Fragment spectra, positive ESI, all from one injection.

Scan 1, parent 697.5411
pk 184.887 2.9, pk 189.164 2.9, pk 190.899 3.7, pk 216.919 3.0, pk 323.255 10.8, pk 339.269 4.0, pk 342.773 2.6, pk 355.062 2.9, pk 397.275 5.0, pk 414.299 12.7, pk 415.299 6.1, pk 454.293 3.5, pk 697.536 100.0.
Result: Ion formula probably C44H73O6+. A better scan would help confirm this. Elutes at 575 s.

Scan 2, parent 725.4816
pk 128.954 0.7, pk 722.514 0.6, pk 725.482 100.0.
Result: Composition C38H70NaO11+; not identified further. This ion alone may not settle the call. Elutes at 463 s.

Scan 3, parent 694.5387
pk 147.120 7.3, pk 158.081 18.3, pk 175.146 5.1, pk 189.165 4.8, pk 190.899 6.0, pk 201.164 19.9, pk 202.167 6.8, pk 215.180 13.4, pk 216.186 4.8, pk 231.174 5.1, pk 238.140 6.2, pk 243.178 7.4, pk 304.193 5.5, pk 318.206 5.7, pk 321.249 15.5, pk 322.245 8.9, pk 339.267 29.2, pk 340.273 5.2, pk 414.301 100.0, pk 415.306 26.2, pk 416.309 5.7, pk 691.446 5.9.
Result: Tentatively CCCCCC=CCC=CCCCCCCCC(=O)OC1CCC2(C)C(CCC3C2CC(O)C2(C)C(C(C)CCC(=O)NCC(=O)O)CCC32)C1 or a related isomer (C44H73NO6, [M+H-H2O]+). Elutes at 577 s.
Chance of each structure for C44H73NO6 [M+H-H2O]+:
  0.56 CCCCCC=CCC=CCCCCCCCC(=O)OC1CCC2(C)C(CCC3C2CC(O)C2(C)C(C(C)CCC(=O)NCC(=O)O)CCC32)C1
  0.44 something else
Assigned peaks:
  158.081 C7H12NO3+
  201.164 C15H21+
  215.180 C16H23+
  231.174 C16H23O+
  318.206 C19H28NO3+
  339.267 C24H35O+
  414.301 C26H40NO3+

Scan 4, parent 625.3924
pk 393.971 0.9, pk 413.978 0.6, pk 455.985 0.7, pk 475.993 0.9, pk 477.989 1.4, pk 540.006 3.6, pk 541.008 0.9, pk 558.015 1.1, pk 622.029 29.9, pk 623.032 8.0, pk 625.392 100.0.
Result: Composition C32H58NaO10+; not identified further. This ion alone may not settle the call. Elutes at 400 s.

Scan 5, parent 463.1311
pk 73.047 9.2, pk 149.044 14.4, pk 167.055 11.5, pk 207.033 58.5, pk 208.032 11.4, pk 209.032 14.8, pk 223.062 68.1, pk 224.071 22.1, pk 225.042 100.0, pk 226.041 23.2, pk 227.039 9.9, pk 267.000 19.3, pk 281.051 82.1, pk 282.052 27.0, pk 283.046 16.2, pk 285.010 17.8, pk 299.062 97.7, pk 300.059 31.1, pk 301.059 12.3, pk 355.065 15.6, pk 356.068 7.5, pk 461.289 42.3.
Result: No formula scored well. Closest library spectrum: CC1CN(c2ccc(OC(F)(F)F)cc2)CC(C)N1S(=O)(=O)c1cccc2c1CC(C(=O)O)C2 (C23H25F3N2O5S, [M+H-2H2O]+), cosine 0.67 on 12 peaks; too weak to name it. Elutes at 455 s.

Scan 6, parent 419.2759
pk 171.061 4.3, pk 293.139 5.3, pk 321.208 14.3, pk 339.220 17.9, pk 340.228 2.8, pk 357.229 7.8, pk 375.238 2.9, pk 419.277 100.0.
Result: Ion formula probably C23H40NaO5+. A better scan would help confirm this. Elutes at 421 s.

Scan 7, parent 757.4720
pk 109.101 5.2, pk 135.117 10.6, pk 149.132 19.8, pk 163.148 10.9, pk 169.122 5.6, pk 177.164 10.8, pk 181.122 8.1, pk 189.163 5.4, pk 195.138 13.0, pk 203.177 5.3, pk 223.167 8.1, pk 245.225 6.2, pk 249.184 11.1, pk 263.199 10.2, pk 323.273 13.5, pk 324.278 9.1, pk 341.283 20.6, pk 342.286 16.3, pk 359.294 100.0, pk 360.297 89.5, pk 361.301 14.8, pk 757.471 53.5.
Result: C38H70NaO13+; most likely C38H70O13 as [M+Na]+. No structure assigned. This ion alone may not settle the call. Elutes at 410 s.
Assigned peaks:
  109.101 C8H13+
  135.117 C10H15+
  149.132 C11H17+
  163.148 C12H19+
  169.122 C10H17O2+
  177.164 C13H21+
  181.122 C11H17O2+
  189.163 C14H21+
  195.138 C12H19O2+
  223.167 C12H24NaO2+
  245.225 C18H29+
  249.184 C16H25O2+
  323.273 C24H35+
  341.283 C24H37O+
  359.294 C24H39O2+
  757.471 C38H70NaO13+ precursor

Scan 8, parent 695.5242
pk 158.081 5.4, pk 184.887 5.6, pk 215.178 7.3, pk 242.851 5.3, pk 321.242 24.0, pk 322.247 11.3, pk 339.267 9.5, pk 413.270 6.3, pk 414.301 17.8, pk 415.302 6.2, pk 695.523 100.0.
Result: Ion formula probably C44H71O6+. This ion alone may not settle the call. Elutes at 578 s.

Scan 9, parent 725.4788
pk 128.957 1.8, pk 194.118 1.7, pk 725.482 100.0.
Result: Ion formula probably C38H70NaO11+. This ion alone may not settle the call. Elutes at 460 s.

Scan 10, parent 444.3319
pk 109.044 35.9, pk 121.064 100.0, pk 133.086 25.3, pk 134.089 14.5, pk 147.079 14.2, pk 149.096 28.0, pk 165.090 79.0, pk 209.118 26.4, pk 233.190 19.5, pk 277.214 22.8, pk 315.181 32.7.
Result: [M+NH4]+ of C24H42O6; best candidate, uncertain: CC(C)(C)CC(C)(C)c1ccc(OCCOCCOCCOCCOCCO)cc1. Elutes at 405 s.
Chance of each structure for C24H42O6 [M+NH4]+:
  0.68 CC(C)(C)CC(C)(C)c1ccc(OCCOCCOCCOCCOCCO)cc1
  0.04 CCCCCC(C)(C)c1ccc(OCCOCCOCCOCCOCCO)cc1
  0.28 something else
Assigned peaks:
  121.064 C8H9O+
  147.079 C10H11O+
  149.096 C10H13O+
  165.090 C10H13O2+
  209.118 C12H17O3+
  233.190 C16H25O+
  315.181 C16H27O6+

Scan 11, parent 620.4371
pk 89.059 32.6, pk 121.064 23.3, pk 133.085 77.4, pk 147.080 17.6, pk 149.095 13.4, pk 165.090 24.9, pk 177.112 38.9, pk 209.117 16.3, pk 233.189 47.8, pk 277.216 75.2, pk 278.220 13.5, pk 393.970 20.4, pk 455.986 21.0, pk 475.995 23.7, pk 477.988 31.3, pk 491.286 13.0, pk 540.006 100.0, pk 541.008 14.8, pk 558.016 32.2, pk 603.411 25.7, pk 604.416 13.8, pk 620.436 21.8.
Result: Composition C32H62NO10+; not identified further. Elutes at 402 s.
Assigned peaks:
  89.059 C4H9O2+
  121.064 C8H9O+
  133.085 C6H13O3+
  147.080 C10H11O+
  149.095 C10H13O+
  165.090 C10H13O2+
  177.112 C8H17O4+
  209.117 C12H17O3+
  233.189 C16H25O+
  277.216 C18H29O2+
  491.286 C24H43O10+
  603.411 C32H59O10+
  620.436 C32H62NO10+ precursor

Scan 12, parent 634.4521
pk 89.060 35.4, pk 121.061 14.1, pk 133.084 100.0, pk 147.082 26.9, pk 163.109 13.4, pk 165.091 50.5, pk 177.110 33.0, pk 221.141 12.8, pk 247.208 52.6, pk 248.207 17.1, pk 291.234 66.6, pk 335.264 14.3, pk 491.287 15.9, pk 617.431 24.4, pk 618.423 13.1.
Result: Composition C33H64NO10+; not identified further. A better scan would help confirm this. Elutes at 415 s.

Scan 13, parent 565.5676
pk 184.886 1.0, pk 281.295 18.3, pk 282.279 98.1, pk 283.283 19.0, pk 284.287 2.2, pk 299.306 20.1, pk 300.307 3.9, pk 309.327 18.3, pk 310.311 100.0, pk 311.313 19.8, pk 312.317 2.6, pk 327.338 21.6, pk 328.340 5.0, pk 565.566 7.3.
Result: [M+H]+ of C36H72N2O2; probably N-[2-(hexadecanoylamino)ethyl]octadecanamide, CCCCCCCCCCCCCCCCCC(=O)NCCNC(=O)CCCCCCCCCCCCCCC or a near isomer. Class: Fatty Acyls. Elutes at 571 s.
Chance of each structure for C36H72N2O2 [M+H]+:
  0.73 N-[2-(hexadecanoylamino)ethyl]octadecanamide, CCCCCCCCCCCCCCCCCC(=O)NCCNC(=O)CCCCCCCCCCCCCCC
  0.27 something else
Assigned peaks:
  281.295 C18H37N2+
  282.279 C18H36NO+
  299.306 C18H39N2O+
  309.327 C20H41N2+
  310.311 C20H40NO+
  327.338 C20H43N2O+
  565.566 C36H73N2O2+ precursor

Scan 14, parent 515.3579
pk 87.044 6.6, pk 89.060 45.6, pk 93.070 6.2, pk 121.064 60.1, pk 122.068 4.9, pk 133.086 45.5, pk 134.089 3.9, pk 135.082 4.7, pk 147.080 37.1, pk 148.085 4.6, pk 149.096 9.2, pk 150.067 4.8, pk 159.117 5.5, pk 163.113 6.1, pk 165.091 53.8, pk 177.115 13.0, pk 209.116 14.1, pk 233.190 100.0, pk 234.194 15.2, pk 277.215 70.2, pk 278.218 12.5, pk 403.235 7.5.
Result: [M+H]+ of C28H50O8; best candidate, uncertain: CC(C)(C)CC(C)(C)c1ccc(OCCOCCOCCOCCOCCOCCOCCO)cc1. Class: Benzene and substituted derivatives. Elutes at 398 s.
Chance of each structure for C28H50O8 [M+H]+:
  0.64 CC(C)(C)CC(C)(C)c1ccc(OCCOCCOCCOCCOCCOCCOCCO)cc1
  0.03 CCCCCCCCc1ccc(OCCOCCOCCOCCOCCOCCOCCO)cc1
  0.33 something else
Assigned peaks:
  87.044 C4H7O2+
  93.070 C7H9+
  121.064 C8H9O+
  147.080 C10H11O+
  149.096 C10H13O+
  159.117 C12H15+
  165.091 C10H13O2+
  209.116 C12H17O3+
  233.190 C16H25O+
  277.215 C18H29O2+

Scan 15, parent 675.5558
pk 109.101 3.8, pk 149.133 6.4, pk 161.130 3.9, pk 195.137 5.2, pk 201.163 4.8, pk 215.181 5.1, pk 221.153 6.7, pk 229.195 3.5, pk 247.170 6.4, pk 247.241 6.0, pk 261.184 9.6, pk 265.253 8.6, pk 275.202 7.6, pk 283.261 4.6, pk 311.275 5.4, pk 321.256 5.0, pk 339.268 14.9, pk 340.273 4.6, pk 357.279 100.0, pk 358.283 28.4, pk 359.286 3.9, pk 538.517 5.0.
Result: C42H75O6+; most likely C42H74O6 as [M+H]+. No structure assigned. Elutes at 575 s.
Chance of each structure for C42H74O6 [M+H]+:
  0.08 CCCCCCC(O)CCCCCCCCCCC(=O)OC1CCC2(C)C(CCC3C2CC(O)C2(C)C(C(C)CCC(=O)O)CCC32)C1 (in silico)
  0.06 CCCCCCC(O)CCCCCCCCCCC(=O)OC1CCC2(C)C(C1)CC(O)C1C2CCC2(C)C(C(C)CCC(=O)O)CCC12 (in silico)
  0.86 something else
Assigned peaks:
  149.133 C11H17+
  195.137 C12H19O2+
  201.163 C15H21+
  221.153 C14H21O2+
  247.170 C16H23O2+
  247.241 C18H31+
  261.184 C17H25O2+
  265.253 C18H33O+
  283.261 C18H35O2+
  321.256 C24H33+
  339.268 C24H35O+
  357.279 C24H37O2+

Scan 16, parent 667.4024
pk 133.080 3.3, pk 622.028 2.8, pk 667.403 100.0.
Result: Composition C34H60NaO11+; not identified further. This ion alone may not settle the call. Elutes at 427 s.

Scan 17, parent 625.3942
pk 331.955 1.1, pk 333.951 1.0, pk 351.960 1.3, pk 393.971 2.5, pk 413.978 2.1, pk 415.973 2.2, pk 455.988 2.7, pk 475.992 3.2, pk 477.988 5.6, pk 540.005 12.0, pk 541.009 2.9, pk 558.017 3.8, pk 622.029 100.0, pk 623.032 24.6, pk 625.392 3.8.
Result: Ion formula probably C32H58NaO10+. This ion alone may not settle the call. Much of the strong signal is not assigned to this ion. Elutes at 439 s.

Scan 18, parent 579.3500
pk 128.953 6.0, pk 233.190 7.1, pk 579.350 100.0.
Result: C30H52NaO9+; most likely C30H52O9 as [M+Na]+. No structure assigned. This ion alone may not settle the call. Elutes at 431 s.
Assigned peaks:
  233.190 C16H25O+
  579.350 C30H52NaO9+ precursor

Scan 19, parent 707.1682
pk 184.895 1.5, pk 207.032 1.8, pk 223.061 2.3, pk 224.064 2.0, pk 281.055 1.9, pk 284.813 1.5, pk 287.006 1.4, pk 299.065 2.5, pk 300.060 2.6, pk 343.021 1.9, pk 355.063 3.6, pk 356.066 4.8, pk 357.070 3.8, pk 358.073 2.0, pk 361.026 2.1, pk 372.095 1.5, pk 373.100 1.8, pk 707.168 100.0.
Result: Reads as siloxane background ion. Elutes at 558 s.

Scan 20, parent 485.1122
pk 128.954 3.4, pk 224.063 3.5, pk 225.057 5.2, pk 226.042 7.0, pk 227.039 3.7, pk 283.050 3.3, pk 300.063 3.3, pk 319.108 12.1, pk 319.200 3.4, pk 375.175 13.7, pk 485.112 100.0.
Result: Composition C23H21F3N2NaO3S+; not identified further. This ion alone may not settle the call. Elutes at 455 s.

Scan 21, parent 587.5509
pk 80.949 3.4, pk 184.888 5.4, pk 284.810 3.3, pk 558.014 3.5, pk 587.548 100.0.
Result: Composition C36H72N2NaO2+; not identified further. This ion alone may not settle the call. Elutes at 566 s.

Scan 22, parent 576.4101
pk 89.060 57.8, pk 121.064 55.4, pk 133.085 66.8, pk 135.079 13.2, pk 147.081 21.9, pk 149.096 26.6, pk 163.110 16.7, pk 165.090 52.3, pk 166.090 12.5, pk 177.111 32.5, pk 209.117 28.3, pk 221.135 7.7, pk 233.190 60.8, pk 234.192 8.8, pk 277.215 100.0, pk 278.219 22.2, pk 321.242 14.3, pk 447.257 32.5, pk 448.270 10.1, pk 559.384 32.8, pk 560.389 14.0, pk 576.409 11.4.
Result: [M+NH4]+ of C30H54O9; best candidate, uncertain: Anapoe-X-114, CC(C)(C)CC(C)(C)c1ccc(OCCOCCOCCOCCOCCOCCOCCOCCO)cc1. Elutes at 404 s.
Chance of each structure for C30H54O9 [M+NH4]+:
  0.51 Anapoe-X-114, CC(C)(C)CC(C)(C)c1ccc(OCCOCCOCCOCCOCCOCCOCCOCCO)cc1
  0.11 CCCCCCCCc1ccc(OCCOCCOCCOCCOCCOCCOCCOCCO)cc1
  0.38 something else
Assigned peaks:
  89.060 C4H9O2+
  121.064 C8H9O+
  133.085 C6H13O3+
  135.079 C9H11O+
  147.081 C10H11O+
  149.096 C10H13O+
  163.110 C11H15O+
  165.090 C10H13O2+
  177.111 C8H17O4+
  209.117 C12H17O3+
  233.190 C16H25O+
  277.215 C18H29O2+
  447.257 C22H39O9+
  559.384 C30H55O9+
  576.409 C30H58NO9+ precursor

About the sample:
Sample origin: Homo sapiens
Instrument: maXis
Preparation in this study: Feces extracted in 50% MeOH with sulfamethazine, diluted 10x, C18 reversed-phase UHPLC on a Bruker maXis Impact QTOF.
Method: C18 RP-UHPLC, Bruker maXis Impact
Material: feces
Treatment: no buffer
Clinical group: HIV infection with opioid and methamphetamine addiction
Extract: 50% methanol
Study: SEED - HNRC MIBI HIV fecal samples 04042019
Keywords: CMI, SEED, HIV, fecal, Human
Repository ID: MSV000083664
